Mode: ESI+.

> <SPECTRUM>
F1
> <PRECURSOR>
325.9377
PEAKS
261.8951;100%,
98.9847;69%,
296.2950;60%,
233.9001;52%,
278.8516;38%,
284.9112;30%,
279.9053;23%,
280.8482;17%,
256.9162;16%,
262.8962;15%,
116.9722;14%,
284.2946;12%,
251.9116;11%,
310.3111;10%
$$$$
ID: Reads as inorganic or metal-containing ion. tR 6.8 min.

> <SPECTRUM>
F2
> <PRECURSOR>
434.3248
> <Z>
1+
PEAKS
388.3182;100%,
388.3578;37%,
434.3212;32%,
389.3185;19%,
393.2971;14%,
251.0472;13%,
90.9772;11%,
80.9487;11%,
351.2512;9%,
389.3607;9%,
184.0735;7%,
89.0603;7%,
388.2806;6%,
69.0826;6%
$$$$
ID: Best ion formula, uncertain: C24H45NNaO4+. Another ion of the same compound would help confirm this. tR 6.7 min.

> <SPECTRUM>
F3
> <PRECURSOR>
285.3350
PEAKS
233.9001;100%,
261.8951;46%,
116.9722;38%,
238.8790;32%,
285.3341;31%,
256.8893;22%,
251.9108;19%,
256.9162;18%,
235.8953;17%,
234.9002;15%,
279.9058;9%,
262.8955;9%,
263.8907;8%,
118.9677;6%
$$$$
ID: Reads as inorganic or metal-containing ion. tR 6.9 min.

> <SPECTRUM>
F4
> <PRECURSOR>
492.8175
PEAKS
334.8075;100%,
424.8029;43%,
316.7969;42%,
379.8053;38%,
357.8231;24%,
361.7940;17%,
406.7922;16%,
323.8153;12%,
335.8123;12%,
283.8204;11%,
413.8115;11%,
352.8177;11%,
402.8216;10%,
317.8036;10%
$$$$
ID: Reads as inorganic or metal-containing ion. tR 7.0 min.

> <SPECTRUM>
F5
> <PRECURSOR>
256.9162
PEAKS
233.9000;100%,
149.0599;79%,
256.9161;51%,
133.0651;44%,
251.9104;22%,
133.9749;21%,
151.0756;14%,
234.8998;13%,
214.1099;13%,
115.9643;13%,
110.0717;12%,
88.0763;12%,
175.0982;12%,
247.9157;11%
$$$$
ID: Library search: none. No confident formula. tR 7.0 min.

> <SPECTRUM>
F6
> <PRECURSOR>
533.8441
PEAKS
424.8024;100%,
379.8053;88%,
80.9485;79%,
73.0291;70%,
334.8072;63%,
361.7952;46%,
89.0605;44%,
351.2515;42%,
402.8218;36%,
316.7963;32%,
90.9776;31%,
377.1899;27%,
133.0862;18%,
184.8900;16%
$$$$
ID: Reads as inorganic or metal-containing ion. tR 7.0 min.

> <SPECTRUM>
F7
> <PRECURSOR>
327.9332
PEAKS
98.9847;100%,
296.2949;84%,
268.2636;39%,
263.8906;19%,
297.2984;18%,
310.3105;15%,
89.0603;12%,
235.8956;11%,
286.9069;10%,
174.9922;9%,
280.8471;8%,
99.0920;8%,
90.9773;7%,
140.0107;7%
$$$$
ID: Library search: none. No confident formula. Small ions: 99.0920 C5H11N2+, 89.0603 C4H9O2+. tR 6.8 min.

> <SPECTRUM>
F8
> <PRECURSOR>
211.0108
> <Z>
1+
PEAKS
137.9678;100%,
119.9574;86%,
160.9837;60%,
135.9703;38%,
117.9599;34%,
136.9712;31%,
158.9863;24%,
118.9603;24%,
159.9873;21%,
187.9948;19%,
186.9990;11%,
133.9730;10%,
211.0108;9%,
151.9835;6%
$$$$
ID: Reads as inorganic or metal-containing ion. tR 6.9 min.

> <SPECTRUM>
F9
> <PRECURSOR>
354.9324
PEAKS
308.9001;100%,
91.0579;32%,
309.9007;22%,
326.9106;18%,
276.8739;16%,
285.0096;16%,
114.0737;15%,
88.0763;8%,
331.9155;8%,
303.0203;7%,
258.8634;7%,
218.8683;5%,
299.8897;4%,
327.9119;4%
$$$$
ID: Reads as inorganic or metal-containing ion. tR 6.8 min.

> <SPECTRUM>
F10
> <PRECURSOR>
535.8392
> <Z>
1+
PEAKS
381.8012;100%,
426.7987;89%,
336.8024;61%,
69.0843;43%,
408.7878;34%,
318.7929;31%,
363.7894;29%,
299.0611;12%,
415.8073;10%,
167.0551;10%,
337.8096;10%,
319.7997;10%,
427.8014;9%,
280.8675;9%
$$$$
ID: Reads as inorganic or metal-containing ion. tR 6.9 min.

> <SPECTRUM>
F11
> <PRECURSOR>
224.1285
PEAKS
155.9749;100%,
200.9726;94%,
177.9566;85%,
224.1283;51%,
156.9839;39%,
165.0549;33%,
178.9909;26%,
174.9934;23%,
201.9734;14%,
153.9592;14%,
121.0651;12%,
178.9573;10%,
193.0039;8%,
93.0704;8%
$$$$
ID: Best ion formula, uncertain: C12H18NO3+. This scan alone may not settle the call. Much of the strong signal is not assigned to this ion. tR 6.9 min.

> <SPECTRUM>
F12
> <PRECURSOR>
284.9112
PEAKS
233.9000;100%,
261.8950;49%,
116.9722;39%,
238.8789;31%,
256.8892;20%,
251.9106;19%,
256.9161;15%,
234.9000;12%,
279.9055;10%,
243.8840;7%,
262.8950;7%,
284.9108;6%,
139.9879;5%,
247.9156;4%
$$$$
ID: Reads as inorganic or metal-containing ion. tR 6.8 min.

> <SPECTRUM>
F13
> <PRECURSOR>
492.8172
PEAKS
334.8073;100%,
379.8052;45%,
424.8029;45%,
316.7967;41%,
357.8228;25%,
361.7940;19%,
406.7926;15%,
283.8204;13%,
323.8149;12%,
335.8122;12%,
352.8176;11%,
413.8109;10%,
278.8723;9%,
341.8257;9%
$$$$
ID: Reads as inorganic or metal-containing ion. tR 6.8 min.

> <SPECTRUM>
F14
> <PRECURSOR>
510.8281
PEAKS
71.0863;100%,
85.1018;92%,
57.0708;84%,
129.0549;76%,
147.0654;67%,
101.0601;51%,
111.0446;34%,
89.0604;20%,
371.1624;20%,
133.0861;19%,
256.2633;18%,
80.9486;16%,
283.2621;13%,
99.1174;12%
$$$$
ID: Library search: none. No confident formula. Small ions: 133.0861 C6H13O3+, 129.0549 C6H9O3+, 111.0446 C6H7O2+, 101.0601 C5H9O2+, 99.1174 C7H15+, 89.0604 C4H9O2+, 85.1018 C6H13+, 71.0863 C5H11+. Possible markers: 133.0861 (polyethylene glycol unit), 89.0604 (polyethylene glycol unit). tR 6.9 min.

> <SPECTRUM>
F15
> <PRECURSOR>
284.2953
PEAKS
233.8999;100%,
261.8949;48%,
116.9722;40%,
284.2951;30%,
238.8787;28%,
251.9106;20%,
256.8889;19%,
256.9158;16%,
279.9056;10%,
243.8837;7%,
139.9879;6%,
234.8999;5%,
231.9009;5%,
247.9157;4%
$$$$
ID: Reads as inorganic or metal-containing ion. tR 6.7 min.

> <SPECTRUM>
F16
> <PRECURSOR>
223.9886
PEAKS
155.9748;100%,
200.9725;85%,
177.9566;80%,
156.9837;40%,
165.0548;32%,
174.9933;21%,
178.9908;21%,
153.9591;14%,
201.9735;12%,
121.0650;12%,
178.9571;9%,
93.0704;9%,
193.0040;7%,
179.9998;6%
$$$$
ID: Reads as inorganic or metal-containing ion. tR 6.9 min.

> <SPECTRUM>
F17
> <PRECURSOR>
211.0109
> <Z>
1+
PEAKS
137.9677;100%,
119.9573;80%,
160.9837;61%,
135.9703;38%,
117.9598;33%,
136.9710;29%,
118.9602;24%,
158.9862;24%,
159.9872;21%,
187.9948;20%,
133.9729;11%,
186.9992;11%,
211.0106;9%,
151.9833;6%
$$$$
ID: Reads as inorganic or metal-containing ion. tR 6.8 min.

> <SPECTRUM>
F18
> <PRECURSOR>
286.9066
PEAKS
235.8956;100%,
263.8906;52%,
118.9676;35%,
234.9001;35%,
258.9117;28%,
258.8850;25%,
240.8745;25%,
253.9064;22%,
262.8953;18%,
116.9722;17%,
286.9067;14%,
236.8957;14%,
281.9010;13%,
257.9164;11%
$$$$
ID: Reads as inorganic or metal-containing ion. tR 6.7 min.

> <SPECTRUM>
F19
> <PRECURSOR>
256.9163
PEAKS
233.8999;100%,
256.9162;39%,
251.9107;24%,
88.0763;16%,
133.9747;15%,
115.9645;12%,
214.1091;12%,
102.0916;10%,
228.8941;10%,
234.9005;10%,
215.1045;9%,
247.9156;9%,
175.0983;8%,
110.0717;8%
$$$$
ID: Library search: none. No confident formula. tR 6.8 min.

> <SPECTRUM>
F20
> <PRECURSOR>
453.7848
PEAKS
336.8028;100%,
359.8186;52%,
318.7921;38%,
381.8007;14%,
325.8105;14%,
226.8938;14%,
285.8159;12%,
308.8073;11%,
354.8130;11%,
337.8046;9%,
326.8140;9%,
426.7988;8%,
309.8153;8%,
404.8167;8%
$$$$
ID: Reads as inorganic or metal-containing ion. tR 6.9 min.

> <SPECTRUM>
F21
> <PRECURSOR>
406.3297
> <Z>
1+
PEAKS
360.3238;100% C22H43NNaO+ loss of CH2O2,
406.3299;22% C23H45NNaO3+ (precursor),
361.3269;21%
$$$$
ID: Best ion formula, uncertain: C23H45NNaO3+. tR 6.7 min.
Possible structures for C23H45NO3 [M+Na]+ (probability): Serinolamide A, CCCCCCCCCCCCCC=CCCC(=O)N(C)C(CO)COC, p=0.26 | other, p=0.74

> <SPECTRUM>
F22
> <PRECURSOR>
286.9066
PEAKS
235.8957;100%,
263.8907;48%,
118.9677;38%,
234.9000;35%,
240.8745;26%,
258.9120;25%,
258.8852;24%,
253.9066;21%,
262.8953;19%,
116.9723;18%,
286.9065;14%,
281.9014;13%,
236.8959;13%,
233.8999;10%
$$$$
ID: Reads as inorganic or metal-containing ion. tR 6.9 min.

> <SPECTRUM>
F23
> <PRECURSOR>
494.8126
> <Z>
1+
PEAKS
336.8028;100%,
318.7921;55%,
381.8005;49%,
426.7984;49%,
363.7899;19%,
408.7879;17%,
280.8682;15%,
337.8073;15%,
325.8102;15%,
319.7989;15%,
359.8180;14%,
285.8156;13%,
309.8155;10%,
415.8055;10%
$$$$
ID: Reads as inorganic or metal-containing ion. tR 6.9 min.

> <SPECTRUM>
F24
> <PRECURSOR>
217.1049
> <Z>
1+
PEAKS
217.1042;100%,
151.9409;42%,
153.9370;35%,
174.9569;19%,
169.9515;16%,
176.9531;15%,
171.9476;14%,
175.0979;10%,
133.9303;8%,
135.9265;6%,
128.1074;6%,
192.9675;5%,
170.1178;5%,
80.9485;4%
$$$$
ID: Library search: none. No confident formula. tR 6.8 min.

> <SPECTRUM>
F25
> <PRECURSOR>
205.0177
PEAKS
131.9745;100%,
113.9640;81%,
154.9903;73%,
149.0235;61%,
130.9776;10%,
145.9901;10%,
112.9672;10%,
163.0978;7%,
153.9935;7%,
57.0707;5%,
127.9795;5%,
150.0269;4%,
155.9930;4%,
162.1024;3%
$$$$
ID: Likely iron adduct ion: FeC7H9N4+. tR 7.0 min.

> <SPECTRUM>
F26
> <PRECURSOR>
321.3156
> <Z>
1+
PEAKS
97.1017;100% C7H13+,
83.0862;89% C6H11+,
95.0860;87% C7H11+,
109.1015;63% C8H13+,
69.0706;62% C5H9+,
111.1172;56% C8H15+,
81.0705;56% C6H9+,
321.3161;54% C22H41O+ (precursor),
135.1169;39% C10H15+ loss of C12H26O,
303.3046;38% C22H39+ loss of H2O,
299.0620;37%,
121.1015;37% C9H13+,
123.1170;36% C9H15+ loss of C13H26O,
57.0707;28% C4H9+
$$$$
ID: Ion formula C22H41O+; adduct and structure open. This scan alone may not settle the call. tR 6.8 min.

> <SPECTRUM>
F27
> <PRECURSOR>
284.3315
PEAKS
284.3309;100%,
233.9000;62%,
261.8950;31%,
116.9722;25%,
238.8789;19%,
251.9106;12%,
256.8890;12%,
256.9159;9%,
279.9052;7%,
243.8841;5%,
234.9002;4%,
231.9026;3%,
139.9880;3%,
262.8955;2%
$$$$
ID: Reads as inorganic or metal-containing ion. tR 6.9 min.

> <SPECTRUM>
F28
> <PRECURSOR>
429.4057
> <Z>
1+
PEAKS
338.3416;100% C22H44NO+ loss of C3H9NO2,
359.0288;58%,
91.0580;56%,
97.1017;46% C7H13+,
321.3152;44% C22H41O+ loss of C3H12N2O2,
95.0861;37% C7H11+,
371.1634;34%,
303.3049;34% C22H39+ loss of C3H14N2O3,
109.1014;33% C8H13+,
167.0555;32%,
81.0706;30% C6H9+,
83.0862;28% C6H11+,
317.1361;27%,
135.1170;26% C10H15+
$$$$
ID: Best ion formula, uncertain: C25H53N2O3+. This scan alone may not settle the call. tR 6.8 min.

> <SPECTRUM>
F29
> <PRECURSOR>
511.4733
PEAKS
71.0863;100% C5H11+,
129.0549;88% C6H9O3+,
57.0708;83% C4H9+,
85.1019;80% C6H13+,
101.0602;53% C5H9O2+,
111.0445;46% C6H7O2+,
147.0658;36% C6H11O4+,
336.8016;35%,
426.7979;25%,
89.0603;24%,
283.2627;24%,
256.2645;23%,
80.9485;19%,
98.1054;11%
$$$$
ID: Ion formula C32H63O4+; adduct and structure open. Likely class: Fatty Acyls. This scan alone may not settle the call. tR 6.9 min.

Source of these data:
Source: Mus musculus
Instrument: Q Exactive Plus
Strain: Neuro-2a
Material: cells
Treatment: acetamiprid
Study: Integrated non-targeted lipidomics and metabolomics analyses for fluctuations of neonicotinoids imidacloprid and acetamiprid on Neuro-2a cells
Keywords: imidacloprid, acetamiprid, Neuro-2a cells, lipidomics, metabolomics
